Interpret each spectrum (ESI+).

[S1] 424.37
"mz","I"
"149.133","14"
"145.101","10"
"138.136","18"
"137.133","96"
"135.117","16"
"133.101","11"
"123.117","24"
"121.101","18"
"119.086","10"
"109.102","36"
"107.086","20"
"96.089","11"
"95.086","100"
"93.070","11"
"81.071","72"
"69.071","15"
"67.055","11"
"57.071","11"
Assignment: Low-mass fragments fit 137.133 C10H17+, 95.086 C7H11+, 81.071 C6H9+. No confident formula. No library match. tR 494 s.

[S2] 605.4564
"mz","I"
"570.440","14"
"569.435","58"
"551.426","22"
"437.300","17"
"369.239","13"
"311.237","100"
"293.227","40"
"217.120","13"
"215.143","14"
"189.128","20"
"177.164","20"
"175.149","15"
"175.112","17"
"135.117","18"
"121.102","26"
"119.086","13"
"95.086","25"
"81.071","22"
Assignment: Low-mass fragments fit 135.117 C10H15+, 119.086 C9H11+, 95.086 C7H11+. No confident formula. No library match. tR 494 s.

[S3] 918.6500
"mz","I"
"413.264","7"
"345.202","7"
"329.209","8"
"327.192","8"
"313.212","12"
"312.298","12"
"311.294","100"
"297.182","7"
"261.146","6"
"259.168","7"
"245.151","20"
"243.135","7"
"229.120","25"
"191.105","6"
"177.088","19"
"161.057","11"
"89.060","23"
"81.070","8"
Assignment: Low-mass fragments fit 89.060 C4H9O2+, 81.070 C6H9+. No confident formula. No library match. tR 495 s.

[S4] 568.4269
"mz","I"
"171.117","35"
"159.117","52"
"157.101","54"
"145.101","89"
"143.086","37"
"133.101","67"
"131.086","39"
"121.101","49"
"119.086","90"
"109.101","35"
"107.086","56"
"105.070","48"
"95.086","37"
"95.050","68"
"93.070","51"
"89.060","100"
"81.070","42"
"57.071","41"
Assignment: Low-mass fragments fit 145.101 C11H13+, 119.086 C9H11+, 89.060 C4H9O2+. No confident formula. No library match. tR 496 s.

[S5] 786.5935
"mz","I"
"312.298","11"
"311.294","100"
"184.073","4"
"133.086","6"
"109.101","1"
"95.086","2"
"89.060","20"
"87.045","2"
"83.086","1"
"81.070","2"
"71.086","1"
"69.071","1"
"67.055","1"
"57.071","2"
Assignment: Low-mass fragments fit 133.086 C6H13O3+, 89.060 C4H9O2+. No confident formula. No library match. tR 496 s.

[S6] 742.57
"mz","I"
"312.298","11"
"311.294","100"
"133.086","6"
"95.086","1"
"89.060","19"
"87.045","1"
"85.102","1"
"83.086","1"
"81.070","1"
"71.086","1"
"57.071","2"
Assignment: Low-mass fragments fit 133.086 C6H13O3+, 89.060 C4H9O2+. No confident formula. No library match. tR 497 s.

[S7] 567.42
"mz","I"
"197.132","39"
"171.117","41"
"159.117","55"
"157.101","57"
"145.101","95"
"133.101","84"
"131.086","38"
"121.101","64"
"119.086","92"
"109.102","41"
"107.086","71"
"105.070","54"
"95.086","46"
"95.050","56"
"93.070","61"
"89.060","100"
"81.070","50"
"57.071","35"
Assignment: Low-mass fragments fit 145.101 C11H13+, 119.086 C9H11+, 89.060 C4H9O2+. No confident formula. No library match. tR 497 s.

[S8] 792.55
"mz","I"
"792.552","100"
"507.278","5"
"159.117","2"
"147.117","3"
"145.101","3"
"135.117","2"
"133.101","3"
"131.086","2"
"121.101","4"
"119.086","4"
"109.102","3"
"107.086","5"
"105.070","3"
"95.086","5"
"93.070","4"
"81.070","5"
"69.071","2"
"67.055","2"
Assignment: Low-mass fragments fit 107.086 C8H11+, 95.086 C7H11+, 81.070 C6H9+. No confident formula. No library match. tR 497 s.

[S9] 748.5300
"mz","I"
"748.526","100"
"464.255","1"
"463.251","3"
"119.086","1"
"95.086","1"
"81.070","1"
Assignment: Low-mass fragments fit 119.086 C9H11+, 95.086 C7H11+, 81.070 C6H9+. No confident formula. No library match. tR 497 s.

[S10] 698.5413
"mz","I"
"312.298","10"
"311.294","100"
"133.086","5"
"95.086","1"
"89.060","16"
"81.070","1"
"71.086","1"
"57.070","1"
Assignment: Low-mass fragments fit 89.060 C4H9O2+. No confident formula. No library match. tR 498 s.

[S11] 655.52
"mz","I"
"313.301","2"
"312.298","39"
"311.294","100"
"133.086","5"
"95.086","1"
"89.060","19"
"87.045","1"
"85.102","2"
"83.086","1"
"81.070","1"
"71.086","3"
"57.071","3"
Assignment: [M+NH4]+ of C34H68O10; a weak lead is CCCCCCCCCCCCCCCCCC(=O)OCCOCCOCCOCCOCCOCCOCCOCCO or something close to it. The selected precursor is its M+1 isotope peak. Confidence 0.59. tR 499 s.

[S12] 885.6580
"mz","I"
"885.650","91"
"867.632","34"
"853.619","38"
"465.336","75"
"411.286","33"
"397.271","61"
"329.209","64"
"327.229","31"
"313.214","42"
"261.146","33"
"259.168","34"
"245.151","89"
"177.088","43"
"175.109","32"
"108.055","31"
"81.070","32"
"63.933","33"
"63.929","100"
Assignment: Low-mass fragments fit 81.070 C6H9+. No confident formula. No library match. tR 499 s.

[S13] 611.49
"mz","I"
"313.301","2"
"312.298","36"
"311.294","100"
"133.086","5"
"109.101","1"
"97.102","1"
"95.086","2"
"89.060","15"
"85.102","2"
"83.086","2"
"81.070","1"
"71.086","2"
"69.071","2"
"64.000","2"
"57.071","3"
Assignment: [M+NH4]+ of C32H64O9; a weak lead is CCCCCCCCCCCCCCCCCC(=O)OCCOCCOCCOCCOCCOCCOCCO or something close to it. The selected precursor is its M+1 isotope peak. Confidence 0.53. tR 500 s.

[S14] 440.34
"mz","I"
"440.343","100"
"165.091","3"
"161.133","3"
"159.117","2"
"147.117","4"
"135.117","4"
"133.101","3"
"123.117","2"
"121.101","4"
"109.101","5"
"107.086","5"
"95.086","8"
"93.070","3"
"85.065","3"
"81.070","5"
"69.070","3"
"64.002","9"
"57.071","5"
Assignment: Low-mass fragments fit 109.101 C8H13+, 95.086 C7H11+, 81.070 C6H9+. No confident formula. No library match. tR 501 s.

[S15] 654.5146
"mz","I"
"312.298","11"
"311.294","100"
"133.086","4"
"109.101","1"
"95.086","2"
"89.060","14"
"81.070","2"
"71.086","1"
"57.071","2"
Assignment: Low-mass fragments fit 89.060 C4H9O2+. No confident formula. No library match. tR 502 s.

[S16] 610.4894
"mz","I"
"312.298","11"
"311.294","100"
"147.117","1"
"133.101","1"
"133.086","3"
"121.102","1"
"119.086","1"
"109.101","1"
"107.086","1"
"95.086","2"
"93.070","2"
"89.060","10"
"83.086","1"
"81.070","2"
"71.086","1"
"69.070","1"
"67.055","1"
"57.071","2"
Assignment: Low-mass fragments fit 89.060 C4H9O2+. No confident formula. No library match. tR 502 s.

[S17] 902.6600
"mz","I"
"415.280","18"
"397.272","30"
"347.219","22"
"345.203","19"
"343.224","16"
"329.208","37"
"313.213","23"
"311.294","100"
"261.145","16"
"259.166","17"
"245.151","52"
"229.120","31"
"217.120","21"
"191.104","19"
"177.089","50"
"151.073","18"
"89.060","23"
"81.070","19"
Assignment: Low-mass fragments fit 89.060 C4H9O2+, 81.070 C6H9+. No confident formula. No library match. tR 502 s.

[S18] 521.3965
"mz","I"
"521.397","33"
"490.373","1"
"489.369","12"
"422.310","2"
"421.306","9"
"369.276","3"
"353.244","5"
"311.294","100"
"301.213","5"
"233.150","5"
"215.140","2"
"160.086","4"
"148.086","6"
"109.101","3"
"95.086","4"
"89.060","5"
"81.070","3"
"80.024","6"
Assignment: Low-mass fragments fit 89.060 C4H9O2+. No confident formula. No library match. tR 503 s.

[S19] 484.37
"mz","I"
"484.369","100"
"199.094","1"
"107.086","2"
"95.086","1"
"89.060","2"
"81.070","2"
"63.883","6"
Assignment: Low-mass fragments fit 107.086 C8H11+, 89.060 C4H9O2+, 81.070 C6H9+. No confident formula. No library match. tR 504 s.

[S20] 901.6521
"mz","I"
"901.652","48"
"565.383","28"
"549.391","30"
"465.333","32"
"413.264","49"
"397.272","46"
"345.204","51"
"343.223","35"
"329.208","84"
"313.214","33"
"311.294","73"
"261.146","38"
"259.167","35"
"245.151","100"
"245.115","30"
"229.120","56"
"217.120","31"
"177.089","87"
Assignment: No confident formula. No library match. tR 504 s.

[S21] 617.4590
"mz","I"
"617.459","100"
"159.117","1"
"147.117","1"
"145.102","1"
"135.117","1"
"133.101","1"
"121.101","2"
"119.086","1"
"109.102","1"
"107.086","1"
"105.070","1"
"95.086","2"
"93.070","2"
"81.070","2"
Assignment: Best ion formula, uncertain: C36H64NaO6+. The selected precursor is its M+2 isotope peak. Confidence 0.52. tR 505 s.

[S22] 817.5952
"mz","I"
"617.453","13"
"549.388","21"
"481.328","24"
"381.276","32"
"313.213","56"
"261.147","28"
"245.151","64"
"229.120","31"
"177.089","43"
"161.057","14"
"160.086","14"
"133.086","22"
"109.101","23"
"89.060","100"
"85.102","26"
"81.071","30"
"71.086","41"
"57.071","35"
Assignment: Low-mass fragments fit 89.060 C4H9O2+, 81.071 C6H9+, 71.086 C5H11+. No confident formula. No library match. tR 505 s.

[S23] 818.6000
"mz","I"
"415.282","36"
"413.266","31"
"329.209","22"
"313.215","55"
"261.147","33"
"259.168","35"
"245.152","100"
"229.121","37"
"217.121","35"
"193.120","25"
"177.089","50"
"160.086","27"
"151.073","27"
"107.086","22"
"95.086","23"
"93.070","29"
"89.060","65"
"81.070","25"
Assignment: Low-mass fragments fit 93.070 C7H9+, 89.060 C4H9O2+, 81.070 C6H9+. No confident formula. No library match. tR 506 s.

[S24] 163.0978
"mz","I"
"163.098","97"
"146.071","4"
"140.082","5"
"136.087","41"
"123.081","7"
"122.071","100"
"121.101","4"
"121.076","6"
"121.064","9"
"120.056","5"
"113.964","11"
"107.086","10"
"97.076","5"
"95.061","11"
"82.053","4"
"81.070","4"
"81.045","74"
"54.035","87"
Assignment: Low-mass fragments fit 136.087 C7H10N3+, 122.071 C6H8N3+, 81.045 C4H5N2+. No confident formula. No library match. tR 507 s.

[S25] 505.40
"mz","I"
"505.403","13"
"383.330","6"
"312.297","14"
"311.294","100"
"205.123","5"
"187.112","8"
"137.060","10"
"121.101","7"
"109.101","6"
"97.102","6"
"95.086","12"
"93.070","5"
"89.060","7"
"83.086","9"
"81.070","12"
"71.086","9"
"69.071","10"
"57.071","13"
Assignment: Low-mass fragments fit 95.086 C7H11+, 81.070 C6H9+, 69.071 C5H9+. No confident formula. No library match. tR 507 s.

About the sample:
Source: Euphorbiaceae
MS platform: Q-Exactive Plus
Preparation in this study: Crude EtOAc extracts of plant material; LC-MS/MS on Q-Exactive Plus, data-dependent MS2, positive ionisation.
Extract: ethyl acetate
Method: Q-Exactive Plus, ddMS2, positive mode
Material: plant crude extract
Setting: New Caledonia
Title: New Caledonian Euphorbiaceae part2
